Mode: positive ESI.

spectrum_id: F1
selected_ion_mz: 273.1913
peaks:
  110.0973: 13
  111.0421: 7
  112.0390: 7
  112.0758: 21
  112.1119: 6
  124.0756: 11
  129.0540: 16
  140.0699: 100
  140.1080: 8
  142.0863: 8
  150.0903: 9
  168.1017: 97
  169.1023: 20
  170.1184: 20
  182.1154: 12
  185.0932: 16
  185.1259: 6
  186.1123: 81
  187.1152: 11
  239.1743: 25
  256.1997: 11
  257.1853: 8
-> Ranked ion formulas (unconfirmed): C12H25N4O3+ (62% of fragment height). The first would be C12H24N4O3 as [M+H]+. Under C12H25N4O3+: assigned ions: 186.1123 C9H16NO3+, 170.1184 C9H16NO2+, 168.1017 C9H14NO2+, 142.0863 C7H12NO2+, 140.0699 C7H10NO2+, 129.0540 C6H9O3+, 124.0756 C7H10NO+, 112.1119 C7H14N+, 112.0758 C6H10NO+, 112.0390 C5H6NO2+, 110.0973 C7H12N+. It comes off at 15 s.

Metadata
Source: Mus musculus
Instrument: impact
Study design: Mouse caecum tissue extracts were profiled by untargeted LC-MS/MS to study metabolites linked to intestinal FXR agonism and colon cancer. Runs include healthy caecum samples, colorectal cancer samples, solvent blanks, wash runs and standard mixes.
Sample metadata: material: caecum tissue; health: healthy; method: C18 RP-UHPLC, Bruker Maxis Impact, positive ESI; extract: methanol-water (1:1)
Study: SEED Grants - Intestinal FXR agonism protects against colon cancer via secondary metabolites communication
